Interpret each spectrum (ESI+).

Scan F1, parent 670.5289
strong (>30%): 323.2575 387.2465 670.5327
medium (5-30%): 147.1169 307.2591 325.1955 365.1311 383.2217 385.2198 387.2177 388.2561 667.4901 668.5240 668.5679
Fragments with one fitting formula: 147.1169 C11H15+. Formula: undetermined. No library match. Retention time: 680 s.

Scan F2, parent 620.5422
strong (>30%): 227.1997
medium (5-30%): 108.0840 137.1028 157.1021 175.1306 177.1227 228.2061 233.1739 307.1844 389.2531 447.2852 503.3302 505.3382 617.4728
Tentatively CCCCCCCCCCCCCOCCOCCOCCOCCOCCOC(=O)CCCCCCCCCCC or a related isomer (C35H70O7, [M+NH4]+). This scan alone may not settle the call. Confidence 0.52. Retention time: 682 s.
Chance of each structure for C35H70O7 [M+NH4]+: CCCCCCCCCCCCCOCCOCCOCCOCCOCCOC(=O)CCCCCCCCCCC (52%); not listed (48%)

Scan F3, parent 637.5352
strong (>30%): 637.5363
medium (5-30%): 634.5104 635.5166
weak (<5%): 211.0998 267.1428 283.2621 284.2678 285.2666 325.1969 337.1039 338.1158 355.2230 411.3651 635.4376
Tentative composition C39H73O6+. This scan alone may not settle the call. Retention time: 683 s.

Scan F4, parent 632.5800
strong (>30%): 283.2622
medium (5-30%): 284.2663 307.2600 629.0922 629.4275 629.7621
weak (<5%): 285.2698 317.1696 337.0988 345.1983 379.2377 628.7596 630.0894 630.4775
Tentative composition C37H78NO6+. Confidence 0.62. Retention time: 684 s.
Chance of each structure for C37H74O6 [M+NH4]+: CCCCCCCCCCCCCCCC(=O)OCCOCCOCCOCCOCCCCCCCCCCCCC (49%); not listed (51%)

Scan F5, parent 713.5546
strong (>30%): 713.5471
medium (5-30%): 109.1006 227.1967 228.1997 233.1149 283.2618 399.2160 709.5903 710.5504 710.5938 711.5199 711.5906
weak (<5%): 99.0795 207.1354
Fragments with one fitting formula: 109.1006 C8H13+. Formula: undetermined. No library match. Retention time: 684 s.

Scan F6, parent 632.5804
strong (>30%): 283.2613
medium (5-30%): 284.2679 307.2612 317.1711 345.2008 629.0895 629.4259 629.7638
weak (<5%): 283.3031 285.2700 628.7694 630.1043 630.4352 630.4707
Tentative composition C37H78NO6+. Confidence 0.62. Retention time: 686 s.
Chance of each structure for C37H74O6 [M+NH4]+: CCCCCCCCCCCCCCCC(=O)OCCOCCOCCOCCOCCCCCCCCCCCCC (49%); not listed (51%)

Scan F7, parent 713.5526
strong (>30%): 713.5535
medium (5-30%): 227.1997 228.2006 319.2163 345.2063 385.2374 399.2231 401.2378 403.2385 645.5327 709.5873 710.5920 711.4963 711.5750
Formula: undetermined. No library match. Retention time: 686 s.

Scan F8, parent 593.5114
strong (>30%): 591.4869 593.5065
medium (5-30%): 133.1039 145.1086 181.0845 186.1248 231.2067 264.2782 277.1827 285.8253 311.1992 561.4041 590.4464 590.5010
Tentative composition C35H70NaO5+. This ion alone may not settle the call. Retention time: 686 s.

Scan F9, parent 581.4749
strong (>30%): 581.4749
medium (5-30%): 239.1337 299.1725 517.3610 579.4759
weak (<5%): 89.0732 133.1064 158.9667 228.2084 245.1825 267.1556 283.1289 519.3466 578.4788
Tentative composition C33H66NaO6+. This ion alone may not settle the call. Retention time: 687 s.

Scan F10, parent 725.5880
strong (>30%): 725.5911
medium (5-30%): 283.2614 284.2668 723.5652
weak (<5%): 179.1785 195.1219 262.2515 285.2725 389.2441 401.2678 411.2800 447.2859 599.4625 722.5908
Tentative composition C41H82NaO8+. This ion alone may not settle the call. Retention time: 688 s.

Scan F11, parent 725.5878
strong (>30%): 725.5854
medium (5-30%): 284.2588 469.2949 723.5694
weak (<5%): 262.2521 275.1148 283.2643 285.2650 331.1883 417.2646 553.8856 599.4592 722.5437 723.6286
Tentative composition C41H82NaO8+. This ion alone may not settle the call. Retention time: 690 s.

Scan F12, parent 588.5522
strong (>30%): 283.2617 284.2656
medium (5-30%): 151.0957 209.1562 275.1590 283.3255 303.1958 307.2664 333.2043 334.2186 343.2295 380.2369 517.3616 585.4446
Tentative composition C35H74NO5+. This scan alone may not settle the call. Retention time: 691 s.

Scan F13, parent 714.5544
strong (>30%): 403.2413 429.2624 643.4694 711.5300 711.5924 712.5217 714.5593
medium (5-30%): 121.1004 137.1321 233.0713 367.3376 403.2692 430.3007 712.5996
Fragments with one fitting formula: 137.1321 C10H17+, 121.1004 C9H13+. Formula: undetermined. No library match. Retention time: 692 s.

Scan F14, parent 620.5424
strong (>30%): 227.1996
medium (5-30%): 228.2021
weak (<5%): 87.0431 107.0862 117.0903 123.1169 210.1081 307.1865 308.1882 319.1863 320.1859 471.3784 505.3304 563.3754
Tentatively CCCCCCCCCCCCCOCCOCCOCCOCCOCCOC(=O)CCCCCCCCCCC or a related isomer (C35H70O7, [M+NH4]+). Confidence 0.58. Retention time: 692 s.
Chance of each structure for C35H70O7 [M+NH4]+: CCCCCCCCCCCCCOCCOCCOCCOCCOCCOC(=O)CCCCCCCCCCC (58%); not listed (42%)

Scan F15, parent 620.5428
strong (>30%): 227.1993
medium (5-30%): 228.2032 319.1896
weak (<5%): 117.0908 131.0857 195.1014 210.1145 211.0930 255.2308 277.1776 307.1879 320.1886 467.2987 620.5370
Tentatively CCCCCCCCCCCCCOCCOCCOCCOCCOCCOC(=O)CCCCCCCCCCC or a related isomer (C35H70O7, [M+NH4]+). Confidence 0.58. Retention time: 694 s.
Chance of each structure for C35H70O7 [M+NH4]+: CCCCCCCCCCCCCOCCOCCOCCOCCOCCOC(=O)CCCCCCCCCCC (58%); not listed (42%)

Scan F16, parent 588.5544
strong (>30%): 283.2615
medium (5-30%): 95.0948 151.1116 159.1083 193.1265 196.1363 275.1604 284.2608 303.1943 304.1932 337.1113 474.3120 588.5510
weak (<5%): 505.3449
C35H74NO5+; most likely C35H70O5 as [M+NH4]+. No structure assigned. This scan alone may not settle the call. Confidence 0.83. Retention time: 695 s.
Chance of each structure for C35H70O5 [M+NH4]+: 2-[2-(2-tridecoxyethoxy)ethoxy]ethyl hexadecanoate, CCCCCCCCCCCCCCCC(=O)OCCOCCOCCOCCCCCCCCCCCCC (42%); not listed (58%)

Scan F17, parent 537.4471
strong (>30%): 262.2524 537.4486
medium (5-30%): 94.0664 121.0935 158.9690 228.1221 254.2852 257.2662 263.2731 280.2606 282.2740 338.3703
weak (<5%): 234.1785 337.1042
Ion formula C31H62NaO5+; adduct and structure open. This ion alone may not settle the call. Retention time: 700 s.

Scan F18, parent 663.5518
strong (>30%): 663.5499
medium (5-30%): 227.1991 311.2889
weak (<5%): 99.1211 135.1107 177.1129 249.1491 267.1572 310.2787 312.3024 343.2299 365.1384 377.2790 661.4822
Tentative composition C41H75O6+. This scan alone may not settle the call. Retention time: 701 s.

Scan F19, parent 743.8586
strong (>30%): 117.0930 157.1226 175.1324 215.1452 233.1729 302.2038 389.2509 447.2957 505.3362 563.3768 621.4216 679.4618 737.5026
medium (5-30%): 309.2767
Fragments with one fitting formula: 157.1226 C9H17O2+. Formula: undetermined. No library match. Retention time: 702 s.

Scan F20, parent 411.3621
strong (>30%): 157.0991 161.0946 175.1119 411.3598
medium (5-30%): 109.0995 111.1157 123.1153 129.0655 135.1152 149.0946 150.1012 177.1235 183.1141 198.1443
Tentative composition C29H47O+. This scan alone may not settle the call. Retention time: 703 s.

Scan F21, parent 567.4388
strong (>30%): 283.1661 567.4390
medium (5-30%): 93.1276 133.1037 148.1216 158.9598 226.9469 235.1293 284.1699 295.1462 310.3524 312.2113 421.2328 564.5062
Tentative composition C37H59O4+. This scan alone may not settle the call. Much of the strong signal is not assigned to this ion. Retention time: 704 s.

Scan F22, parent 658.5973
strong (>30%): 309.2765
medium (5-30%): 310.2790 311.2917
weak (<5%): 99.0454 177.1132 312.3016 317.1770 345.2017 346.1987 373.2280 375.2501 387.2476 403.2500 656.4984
Tentative composition C39H80NO6+. Confidence 0.59. Retention time: 705 s.
Chance of each structure for C39H76O6 [M+NH4]+: CCCCCCCCC=CCCCCCCCC(=O)OCCOCCOCCOCCOCCCCCCCCCCCCC (in silico) (15%); not listed (85%)

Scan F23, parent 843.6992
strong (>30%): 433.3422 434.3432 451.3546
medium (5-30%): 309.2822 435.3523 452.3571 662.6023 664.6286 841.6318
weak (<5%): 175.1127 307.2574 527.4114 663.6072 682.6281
Tentative composition C58H92NaO2+. Confidence 0.85. Retention time: 707 s.

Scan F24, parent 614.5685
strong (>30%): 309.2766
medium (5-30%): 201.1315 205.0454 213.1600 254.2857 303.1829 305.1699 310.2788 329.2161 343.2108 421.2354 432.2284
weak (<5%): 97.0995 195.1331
Tentative composition C37H76NO5+. Confidence 0.72. Retention time: 709 s.

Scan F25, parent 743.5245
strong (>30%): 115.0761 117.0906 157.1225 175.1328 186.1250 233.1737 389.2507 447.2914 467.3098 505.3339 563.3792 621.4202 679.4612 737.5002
Fragments with one fitting formula: 157.1225 C9H17O2+. Formula: undetermined. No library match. Retention time: 709 s.

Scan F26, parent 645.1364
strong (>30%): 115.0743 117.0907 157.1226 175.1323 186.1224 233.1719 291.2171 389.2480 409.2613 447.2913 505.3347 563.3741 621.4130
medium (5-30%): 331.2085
Fragments with one fitting formula: 157.1226 C9H17O2+, 117.0907 C6H13O2+. Formula: undetermined. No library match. Retention time: 711 s.

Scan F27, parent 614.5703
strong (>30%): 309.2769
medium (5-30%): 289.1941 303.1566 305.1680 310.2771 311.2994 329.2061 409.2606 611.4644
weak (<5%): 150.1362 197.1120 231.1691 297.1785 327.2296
Tentative composition C37H76NO5+. Confidence 0.81. Retention time: 711 s.

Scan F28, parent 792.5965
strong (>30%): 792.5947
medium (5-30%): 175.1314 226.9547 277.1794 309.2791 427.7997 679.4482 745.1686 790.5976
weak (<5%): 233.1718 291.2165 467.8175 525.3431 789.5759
A weak lead: HexCer 38:2;O3, C44H83NO9, [M+Na]+. This ion alone may not settle the call. Confidence 0.70. Retention time: 714 s.

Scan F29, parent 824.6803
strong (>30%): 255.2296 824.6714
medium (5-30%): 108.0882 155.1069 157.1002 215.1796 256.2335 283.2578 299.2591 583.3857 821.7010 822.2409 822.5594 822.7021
Fragments with one fitting formula: 157.1002 C12H13+, 155.1069 C9H15O2+. Formula: undetermined. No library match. Retention time: 717 s.

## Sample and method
Sample origin: Homo sapiens
Acquired on: maXis
Study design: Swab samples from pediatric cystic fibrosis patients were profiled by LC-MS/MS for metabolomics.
Method: maXis LC-MS/MS
Clinical group: pediatric cystic fibrosis
Title: Pediatric CF samples
